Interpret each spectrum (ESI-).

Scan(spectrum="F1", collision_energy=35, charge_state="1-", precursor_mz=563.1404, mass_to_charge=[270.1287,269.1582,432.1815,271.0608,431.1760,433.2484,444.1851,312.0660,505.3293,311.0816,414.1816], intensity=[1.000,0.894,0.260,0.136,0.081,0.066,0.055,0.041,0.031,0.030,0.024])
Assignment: Best ion formula, uncertain: C26H27O14-. Another ion of the same compound would help confirm this. RT 46.2 min.

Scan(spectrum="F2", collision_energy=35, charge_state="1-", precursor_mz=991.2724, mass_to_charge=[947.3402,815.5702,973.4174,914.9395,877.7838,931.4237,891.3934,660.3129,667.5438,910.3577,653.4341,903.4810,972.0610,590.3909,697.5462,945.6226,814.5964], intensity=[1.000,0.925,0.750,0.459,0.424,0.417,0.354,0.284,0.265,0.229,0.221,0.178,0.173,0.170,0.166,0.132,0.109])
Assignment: C45H51O25-; most likely C43H48O23 as [M+CH3COO]-. No structure assigned. Much of the strong signal is not assigned to this ion. RT 46.3 min.

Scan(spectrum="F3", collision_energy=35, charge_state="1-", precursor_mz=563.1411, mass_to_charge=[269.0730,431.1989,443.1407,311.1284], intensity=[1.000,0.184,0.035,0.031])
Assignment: Composition C26H27O14-; not identified further. A better scan would help confirm this. Much of the strong signal is not assigned to this ion. RT 45.8 min.

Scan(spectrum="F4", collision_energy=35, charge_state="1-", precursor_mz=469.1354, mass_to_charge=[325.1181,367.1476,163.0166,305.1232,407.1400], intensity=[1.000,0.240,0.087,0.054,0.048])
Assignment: Composition C21H25O12-; not identified further. A better scan would help confirm this. Much of the strong signal is not assigned to this ion. RT 45.5 min.

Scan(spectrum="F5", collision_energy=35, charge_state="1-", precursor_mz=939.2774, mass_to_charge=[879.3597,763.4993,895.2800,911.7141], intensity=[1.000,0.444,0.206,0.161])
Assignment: Best ion formula, uncertain: C42H51O24-. A better scan would help confirm this. Much of the strong signal is not assigned to this ion. RT 45.6 min.

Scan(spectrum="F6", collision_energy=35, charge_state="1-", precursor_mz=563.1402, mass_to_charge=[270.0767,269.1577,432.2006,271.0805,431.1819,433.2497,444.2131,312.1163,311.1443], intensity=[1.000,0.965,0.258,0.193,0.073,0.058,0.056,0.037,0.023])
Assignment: Composition C26H27O14-; not identified further. A better scan would help confirm this. Much of the strong signal is not assigned to this ion. RT 46.2 min.

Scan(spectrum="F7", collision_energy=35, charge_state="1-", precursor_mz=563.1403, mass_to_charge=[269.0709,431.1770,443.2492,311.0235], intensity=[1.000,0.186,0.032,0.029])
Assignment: Best ion formula, uncertain: C26H27O14-. A better scan would help confirm this. Much of the strong signal is not assigned to this ion. RT 46.2 min.

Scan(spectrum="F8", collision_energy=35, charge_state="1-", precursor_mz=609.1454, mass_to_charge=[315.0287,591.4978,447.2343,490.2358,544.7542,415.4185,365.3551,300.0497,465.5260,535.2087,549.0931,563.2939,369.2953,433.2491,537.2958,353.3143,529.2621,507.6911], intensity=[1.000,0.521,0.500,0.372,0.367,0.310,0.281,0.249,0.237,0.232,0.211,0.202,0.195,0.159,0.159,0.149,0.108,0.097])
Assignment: Composition C27H29O16-; not identified further. Much of the strong signal is not assigned to this ion. RT 46.2 min.

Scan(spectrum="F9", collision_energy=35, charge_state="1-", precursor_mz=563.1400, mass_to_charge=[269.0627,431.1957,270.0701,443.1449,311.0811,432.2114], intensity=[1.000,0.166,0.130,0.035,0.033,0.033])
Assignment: Best ion formula, uncertain: C26H27O14-. Another ion of the same compound would help confirm this. RT 45.9 min.

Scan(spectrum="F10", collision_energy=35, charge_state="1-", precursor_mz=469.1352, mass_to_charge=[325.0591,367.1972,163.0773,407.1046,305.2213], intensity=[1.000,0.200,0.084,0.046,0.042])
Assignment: Composition C21H25O12-; not identified further. A better scan would help confirm this. RT 45.5 min.

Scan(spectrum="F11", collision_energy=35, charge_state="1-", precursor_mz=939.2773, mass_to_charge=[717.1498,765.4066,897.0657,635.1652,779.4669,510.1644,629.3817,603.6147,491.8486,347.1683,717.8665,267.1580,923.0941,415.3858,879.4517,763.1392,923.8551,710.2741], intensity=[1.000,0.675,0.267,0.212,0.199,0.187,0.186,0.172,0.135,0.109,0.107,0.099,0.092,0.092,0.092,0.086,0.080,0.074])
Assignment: Best ion formula, uncertain: C42H51O24-. A better scan would help confirm this. Much of the strong signal is not assigned to this ion. RT 45.7 min.

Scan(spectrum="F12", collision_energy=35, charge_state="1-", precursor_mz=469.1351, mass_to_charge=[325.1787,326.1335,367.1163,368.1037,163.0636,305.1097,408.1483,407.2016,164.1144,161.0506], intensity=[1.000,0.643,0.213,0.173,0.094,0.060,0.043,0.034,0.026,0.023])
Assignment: Composition C21H25O12-; not identified further. A better scan would help confirm this. Much of the strong signal is not assigned to this ion. RT 45.7 min.

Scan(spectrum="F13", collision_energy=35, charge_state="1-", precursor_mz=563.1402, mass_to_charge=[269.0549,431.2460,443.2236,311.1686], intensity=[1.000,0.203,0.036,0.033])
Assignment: Composition C26H27O14-; not identified further. A better scan would help confirm this. Much of the strong signal is not assigned to this ion. RT 45.8 min.

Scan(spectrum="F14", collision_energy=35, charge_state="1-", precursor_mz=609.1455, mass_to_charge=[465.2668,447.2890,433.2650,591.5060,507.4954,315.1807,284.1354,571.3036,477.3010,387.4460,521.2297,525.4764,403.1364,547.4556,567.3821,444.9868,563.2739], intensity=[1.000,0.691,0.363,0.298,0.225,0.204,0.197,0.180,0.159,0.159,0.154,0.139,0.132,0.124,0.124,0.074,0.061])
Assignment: Best ion formula, uncertain: C27H29O16-. Much of the strong signal is not assigned to this ion. RT 45.9 min.

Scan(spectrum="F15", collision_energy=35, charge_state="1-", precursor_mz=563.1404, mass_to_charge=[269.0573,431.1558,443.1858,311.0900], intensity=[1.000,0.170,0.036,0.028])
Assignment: Composition C26H27O14-; not identified further. A better scan would help confirm this. Much of the strong signal is not assigned to this ion. RT 46.2 min.

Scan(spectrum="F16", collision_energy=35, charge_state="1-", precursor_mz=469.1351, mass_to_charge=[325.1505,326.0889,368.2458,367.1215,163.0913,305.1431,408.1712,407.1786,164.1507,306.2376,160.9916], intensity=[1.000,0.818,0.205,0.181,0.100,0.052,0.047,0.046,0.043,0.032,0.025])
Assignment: Composition C21H25O12-; not identified further. A better scan would help confirm this. Much of the strong signal is not assigned to this ion. RT 45.7 min.

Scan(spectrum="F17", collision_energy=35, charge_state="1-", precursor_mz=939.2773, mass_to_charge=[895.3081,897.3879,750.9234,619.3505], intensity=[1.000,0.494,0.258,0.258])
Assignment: Best ion formula, uncertain: C42H51O24-. A better scan would help confirm this. Much of the strong signal is not assigned to this ion. RT 45.6 min.

Scan(spectrum="F18", collision_energy=35, charge_state="1-", precursor_mz=563.1401, mass_to_charge=[269.1175,431.1530,270.0863,432.2348,443.1590,311.1904], intensity=[1.000,0.178,0.126,0.040,0.040,0.026], label=["C17H17O3-","","","","",""])
Assignment: C26H27O14-; most likely C26H28O14 as [M-H]-. No structure assigned. A better scan would help confirm this. (p = 0.70). RT 45.9 min.
Possible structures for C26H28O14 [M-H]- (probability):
- Apiin, O=c1cc(-c2ccc(O)cc2)oc2cc(OC3OC(CO)C(O)C(O)C3OC3OCC(O)(CO)C3O)cc(O)c12 0.23
- O=c1cc(-c2ccc(O)cc2)oc2cc(OC3OC(CO)C(OC4OCC(O)(CO)C4O)C(O)C3O)cc(O)c12 0.06
- O=c1cc(-c2ccc(OC3OC(CO)C(OC4OC(CO)C(O)C4O)C(O)C3O)cc2)oc2cc(O)cc(O)c12 0.05
- lucidin 3-O-beta-primveroside, O=C1c2ccccc2C(=O)c2c1cc(OC1OC(COC3OCC(O)C(O)C3O)C(O)C(O)C1O)c(CO)c2O 0.05
- O=c1cc(-c2ccc(O)cc2)oc2cc(OC3OC(CO)C(O)C(O)C3OC3OCC(O)C(O)C3O)cc(O)c12 0.04
- not listed 0.57

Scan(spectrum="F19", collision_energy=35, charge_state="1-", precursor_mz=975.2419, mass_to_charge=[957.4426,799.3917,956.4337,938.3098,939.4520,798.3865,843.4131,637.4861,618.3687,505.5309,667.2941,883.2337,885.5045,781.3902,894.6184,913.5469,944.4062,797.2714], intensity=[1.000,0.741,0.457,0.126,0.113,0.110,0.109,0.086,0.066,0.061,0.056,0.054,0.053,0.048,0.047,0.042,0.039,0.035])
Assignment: Best ion formula, uncertain: C44H47O25-. Much of the strong signal is not assigned to this ion. RT 46.2 min.

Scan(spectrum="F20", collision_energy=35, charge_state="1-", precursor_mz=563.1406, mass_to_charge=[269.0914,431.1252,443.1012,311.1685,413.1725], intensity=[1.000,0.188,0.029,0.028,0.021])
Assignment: Best ion formula, uncertain: C26H27O14-. A better scan would help confirm this. Much of the strong signal is not assigned to this ion. RT 45.8 min.

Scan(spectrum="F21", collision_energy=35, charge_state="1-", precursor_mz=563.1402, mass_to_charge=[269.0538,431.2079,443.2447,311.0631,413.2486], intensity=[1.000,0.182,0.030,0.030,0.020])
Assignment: Composition C26H27O14-; not identified further. A better scan would help confirm this. RT 46.2 min.

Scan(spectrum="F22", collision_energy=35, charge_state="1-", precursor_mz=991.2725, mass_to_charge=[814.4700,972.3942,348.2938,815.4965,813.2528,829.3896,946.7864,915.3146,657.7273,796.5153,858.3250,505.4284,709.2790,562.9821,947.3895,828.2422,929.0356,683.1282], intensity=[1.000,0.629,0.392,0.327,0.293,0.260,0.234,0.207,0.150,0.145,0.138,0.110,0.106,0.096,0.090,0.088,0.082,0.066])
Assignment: Best ion formula, uncertain: C45H51O25-. A better scan would help confirm this. Much of the strong signal is not assigned to this ion. RT 46.2 min.

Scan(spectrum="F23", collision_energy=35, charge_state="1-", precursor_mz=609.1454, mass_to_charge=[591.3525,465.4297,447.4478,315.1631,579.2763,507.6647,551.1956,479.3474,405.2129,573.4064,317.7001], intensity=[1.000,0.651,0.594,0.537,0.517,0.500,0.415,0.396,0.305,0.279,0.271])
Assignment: Best ion formula, uncertain: C27H29O16-. Much of the strong signal is not assigned to this ion. RT 45.9 min.

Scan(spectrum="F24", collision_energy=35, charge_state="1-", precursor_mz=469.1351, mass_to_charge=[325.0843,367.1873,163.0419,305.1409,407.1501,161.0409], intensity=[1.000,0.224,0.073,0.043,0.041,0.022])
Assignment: Composition C21H25O12-; not identified further. A better scan would help confirm this. Much of the strong signal is not assigned to this ion. RT 45.5 min.

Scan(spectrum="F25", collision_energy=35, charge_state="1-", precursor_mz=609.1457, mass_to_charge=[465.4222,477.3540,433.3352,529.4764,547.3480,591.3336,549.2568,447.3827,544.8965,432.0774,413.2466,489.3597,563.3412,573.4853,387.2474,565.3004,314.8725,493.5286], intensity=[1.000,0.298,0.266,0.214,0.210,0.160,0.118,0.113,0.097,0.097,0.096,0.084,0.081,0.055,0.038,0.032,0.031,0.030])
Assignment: Composition C27H29O16-; not identified further. Much of the strong signal is not assigned to this ion. RT 45.8 min.

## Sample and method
Listed for the study as a whole: Petroselinum crispum, blank sample
Acquired on: LTQ-FT (Thermo Fisher Scientific)
Sample metadata: treatment: greenhouse grown, 15N labeled; organism: Petroselinum crispum; tissue: shoot; cultivar: Paramount
Study: LC-MS analysis of parsley
